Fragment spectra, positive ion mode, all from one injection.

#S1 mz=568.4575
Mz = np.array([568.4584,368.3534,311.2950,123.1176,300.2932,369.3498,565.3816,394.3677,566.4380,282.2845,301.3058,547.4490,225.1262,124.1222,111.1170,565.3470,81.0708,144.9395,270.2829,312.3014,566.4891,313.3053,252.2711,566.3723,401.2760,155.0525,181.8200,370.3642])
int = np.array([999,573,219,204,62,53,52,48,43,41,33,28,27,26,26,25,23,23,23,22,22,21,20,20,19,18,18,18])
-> Likely formula C33H61NO6 ([M+H]+, ion C33H62NO6+). Confidence 0.78. Retention time: 9.7 min.
Possible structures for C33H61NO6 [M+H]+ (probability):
  21% CCCCCCCCCCCCCCCCCC(=O)OCCN1C(C)(C)CC(OC(=O)CCC(=O)O)CC1(C)C (in silico)
  79% something else
Peak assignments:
  568.4584 precursor
  394.3677 C25H48NO2+
  368.3534 C23H46NO2+
  311.2950 C20H39O2+
  225.1262 C16H17O+
  123.1176 C9H15+
  111.1170 C8H15+
  81.0708 C6H9+

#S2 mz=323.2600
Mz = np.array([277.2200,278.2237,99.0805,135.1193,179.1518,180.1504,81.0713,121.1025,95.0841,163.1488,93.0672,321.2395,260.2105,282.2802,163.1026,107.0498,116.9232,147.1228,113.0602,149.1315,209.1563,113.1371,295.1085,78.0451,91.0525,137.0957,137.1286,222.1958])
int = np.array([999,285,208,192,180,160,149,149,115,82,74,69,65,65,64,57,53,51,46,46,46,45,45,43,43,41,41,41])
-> Ion formula probably C20H35O3+. Some main peaks are unassigned, so the spectrum may be mixed. Retention time: 9.7 min.

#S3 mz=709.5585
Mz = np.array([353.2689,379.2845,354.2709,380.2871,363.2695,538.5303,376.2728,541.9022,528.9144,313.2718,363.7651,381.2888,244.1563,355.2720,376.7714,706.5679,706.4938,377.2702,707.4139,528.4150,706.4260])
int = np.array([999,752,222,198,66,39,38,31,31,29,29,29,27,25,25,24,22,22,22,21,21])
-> Candidate ion formulas, none certain: C42H78O6P+ (77% of fragment height). Retention time: 9.7 min.

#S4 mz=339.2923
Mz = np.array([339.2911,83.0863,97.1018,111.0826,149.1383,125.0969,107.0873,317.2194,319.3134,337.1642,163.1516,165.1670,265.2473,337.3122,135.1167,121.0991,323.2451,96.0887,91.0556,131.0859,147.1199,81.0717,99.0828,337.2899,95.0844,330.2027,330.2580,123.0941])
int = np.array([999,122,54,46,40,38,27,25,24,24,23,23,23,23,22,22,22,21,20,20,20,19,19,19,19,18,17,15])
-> Ion formula probably C21H39O3+. Retention time: 9.7 min.

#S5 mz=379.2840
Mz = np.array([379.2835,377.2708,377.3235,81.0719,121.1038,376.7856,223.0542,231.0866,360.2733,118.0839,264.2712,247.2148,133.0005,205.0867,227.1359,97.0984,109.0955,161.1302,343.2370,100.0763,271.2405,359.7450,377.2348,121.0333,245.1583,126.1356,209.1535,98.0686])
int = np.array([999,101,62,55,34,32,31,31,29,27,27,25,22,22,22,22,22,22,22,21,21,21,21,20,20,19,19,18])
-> Ion formula C21H40NaO4+; adduct and structure open. Another ion of the same compound would help confirm this. Retention time: 9.7 min.

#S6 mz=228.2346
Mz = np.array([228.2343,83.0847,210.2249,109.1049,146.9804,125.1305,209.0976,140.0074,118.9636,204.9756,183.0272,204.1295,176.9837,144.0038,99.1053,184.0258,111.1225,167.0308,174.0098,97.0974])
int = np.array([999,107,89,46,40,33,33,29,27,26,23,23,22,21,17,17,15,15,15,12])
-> Ion formula probably C14H30NO+. This scan alone may not settle the call. Retention time: 9.8 min.

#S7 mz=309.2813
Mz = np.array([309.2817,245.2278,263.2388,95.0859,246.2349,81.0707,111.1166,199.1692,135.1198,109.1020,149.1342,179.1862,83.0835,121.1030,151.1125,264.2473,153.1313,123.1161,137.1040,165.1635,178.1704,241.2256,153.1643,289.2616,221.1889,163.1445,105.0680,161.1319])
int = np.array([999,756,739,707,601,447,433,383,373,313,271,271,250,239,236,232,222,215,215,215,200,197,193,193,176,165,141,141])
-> Likely the lipid FA 18:2 ethyl ester (C20H36O2, [M+H]+). Confidence 0.75. Retention time: 9.8 min.
Peak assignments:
  309.2817 precursor
  263.2388 C18H31O+ loss of C2H6O
  245.2278 C18H29+ loss of C2H8O2
  221.1889 C15H25O+ loss of C5H12O
  199.1692 C12H23O2+
  165.1635 C12H21+
  161.1319 C12H17+
  153.1643 C11H21+
  151.1125 C10H15O+
  149.1342 C11H17+
  123.1161 C9H15+
  111.1166 C8H15+
  109.1020 C8H13+
  105.0680 C8H9+
  95.0859 C7H11+
  81.0707 C6H9+

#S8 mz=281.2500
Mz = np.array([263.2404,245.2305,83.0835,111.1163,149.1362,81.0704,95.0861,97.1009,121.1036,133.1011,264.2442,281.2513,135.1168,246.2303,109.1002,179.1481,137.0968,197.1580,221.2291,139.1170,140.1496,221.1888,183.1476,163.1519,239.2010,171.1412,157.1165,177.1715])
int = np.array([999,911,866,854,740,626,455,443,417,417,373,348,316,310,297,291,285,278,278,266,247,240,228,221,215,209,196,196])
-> Ion formula C18H33O2+; adduct and structure open. Retention time: 9.9 min.

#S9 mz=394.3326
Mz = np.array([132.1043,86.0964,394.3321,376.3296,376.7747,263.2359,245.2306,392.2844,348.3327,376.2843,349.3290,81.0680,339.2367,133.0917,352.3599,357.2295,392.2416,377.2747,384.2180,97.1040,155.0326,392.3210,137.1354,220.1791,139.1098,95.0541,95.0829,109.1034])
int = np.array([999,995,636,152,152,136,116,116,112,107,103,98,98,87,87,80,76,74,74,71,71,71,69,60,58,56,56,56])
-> Likely formula C24H43NO3 ([M+H]+, ion C24H44NO3+). Retention time: 9.9 min.

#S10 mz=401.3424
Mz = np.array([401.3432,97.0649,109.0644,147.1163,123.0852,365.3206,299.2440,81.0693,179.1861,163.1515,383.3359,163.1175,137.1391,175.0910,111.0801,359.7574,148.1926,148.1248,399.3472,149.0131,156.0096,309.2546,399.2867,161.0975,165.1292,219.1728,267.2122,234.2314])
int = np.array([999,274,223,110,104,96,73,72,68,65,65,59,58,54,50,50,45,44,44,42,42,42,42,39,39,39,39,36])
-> Ion formula C27H45O2+; adduct and structure open. Retention time: 9.9 min.

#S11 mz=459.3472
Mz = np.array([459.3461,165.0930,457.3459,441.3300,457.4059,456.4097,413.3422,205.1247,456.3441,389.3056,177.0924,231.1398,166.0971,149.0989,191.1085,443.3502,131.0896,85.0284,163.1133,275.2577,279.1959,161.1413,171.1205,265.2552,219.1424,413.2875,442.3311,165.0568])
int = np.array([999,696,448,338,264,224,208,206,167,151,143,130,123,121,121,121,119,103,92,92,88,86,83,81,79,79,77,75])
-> Ion formula C29H47O4+; adduct and structure open. This scan alone may not settle the call. Some main peaks are unassigned, so the spectrum may be mixed. Retention time: 9.9 min.

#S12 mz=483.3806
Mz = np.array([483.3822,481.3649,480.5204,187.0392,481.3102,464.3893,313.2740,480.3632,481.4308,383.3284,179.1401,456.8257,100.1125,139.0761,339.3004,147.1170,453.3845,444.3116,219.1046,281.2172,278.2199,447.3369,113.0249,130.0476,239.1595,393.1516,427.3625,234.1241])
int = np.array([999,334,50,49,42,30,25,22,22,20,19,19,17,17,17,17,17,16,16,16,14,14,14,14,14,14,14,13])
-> Ion formula probably C30H52NaO3+. This scan alone may not settle the call. Retention time: 10.0 min.

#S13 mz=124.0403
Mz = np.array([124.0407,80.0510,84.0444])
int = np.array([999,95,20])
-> Likely formula C6H5NO2 ([M+H]+, ion C6H6NO2+). Confidence 0.82. Retention time: 10.0 min.
Possible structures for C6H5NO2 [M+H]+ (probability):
  15% nicotinic acid, O=C(O)c1cccnc1
  5% Isonicotinic acid, O=C(O)c1ccncc1
  80% something else
Peak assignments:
  124.0407 precursor
  80.0510 C5H6N+ loss of CO2

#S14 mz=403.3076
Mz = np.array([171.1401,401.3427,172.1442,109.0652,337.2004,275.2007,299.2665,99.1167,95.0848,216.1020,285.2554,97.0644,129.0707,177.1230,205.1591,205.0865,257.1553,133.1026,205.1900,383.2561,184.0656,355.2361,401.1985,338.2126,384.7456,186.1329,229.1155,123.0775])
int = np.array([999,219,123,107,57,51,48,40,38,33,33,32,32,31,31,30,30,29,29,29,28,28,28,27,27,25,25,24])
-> [M+H]+ of C22H42O6; best candidate, uncertain: Triethylene glycol bis(2-ethylhexanoate), CCCCC(CC)C(=O)OCCOCCOCCOC(=O)C(CC)CCCC. Some main peaks are unassigned, so the spectrum may be mixed. Retention time: 10.0 min.

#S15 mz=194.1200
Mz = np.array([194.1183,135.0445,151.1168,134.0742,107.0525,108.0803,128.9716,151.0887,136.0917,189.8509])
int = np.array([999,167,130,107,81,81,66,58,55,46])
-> Ion formula C11H16NO2+; adduct and structure open. This scan alone may not settle the call. Retention time: 10.0 min.

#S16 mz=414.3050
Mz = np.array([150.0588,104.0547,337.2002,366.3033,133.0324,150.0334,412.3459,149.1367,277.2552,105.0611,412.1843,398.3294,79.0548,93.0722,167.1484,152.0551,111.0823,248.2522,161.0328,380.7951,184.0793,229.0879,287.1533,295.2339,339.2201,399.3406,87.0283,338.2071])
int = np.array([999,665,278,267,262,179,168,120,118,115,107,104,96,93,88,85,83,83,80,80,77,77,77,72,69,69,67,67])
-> Likely the lipid FA 18:1 amide of methionine (C23H43NO3S, [M+H]+). Retention time: 10.1 min.

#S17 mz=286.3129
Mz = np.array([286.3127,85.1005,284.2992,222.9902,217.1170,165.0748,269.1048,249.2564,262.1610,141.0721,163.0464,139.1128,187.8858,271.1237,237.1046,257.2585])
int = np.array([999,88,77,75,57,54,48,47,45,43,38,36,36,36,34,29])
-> Ion formula probably C18H40NO+. This scan alone may not settle the call. Retention time: 10.1 min.

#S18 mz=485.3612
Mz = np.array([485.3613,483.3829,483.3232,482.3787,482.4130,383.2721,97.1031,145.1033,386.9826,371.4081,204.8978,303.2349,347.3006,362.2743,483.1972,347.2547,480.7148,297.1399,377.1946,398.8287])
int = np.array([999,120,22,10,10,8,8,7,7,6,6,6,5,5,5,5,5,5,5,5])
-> Ion formula probably C29H50NaO4+. Another ion of the same compound would help confirm this. Retention time: 10.1 min.

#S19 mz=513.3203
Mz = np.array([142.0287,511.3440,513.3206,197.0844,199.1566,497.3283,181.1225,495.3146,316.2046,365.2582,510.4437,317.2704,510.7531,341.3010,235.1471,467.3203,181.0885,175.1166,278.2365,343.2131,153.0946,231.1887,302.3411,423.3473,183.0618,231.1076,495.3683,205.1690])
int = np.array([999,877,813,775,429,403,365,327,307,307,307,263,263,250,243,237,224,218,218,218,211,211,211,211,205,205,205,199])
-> Ion formula probably C29H46NaO6+. This scan alone may not settle the call. Retention time: 10.1 min.

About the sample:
Organism: Mus musculus
MS platform: maXis
Preparation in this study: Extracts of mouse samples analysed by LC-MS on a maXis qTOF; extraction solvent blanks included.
Sample: model: MUP-uPA; genotype: Cd8a knockout
Data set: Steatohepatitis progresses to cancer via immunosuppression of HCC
Keywords: HCC, NAFLD, NASH
Accession: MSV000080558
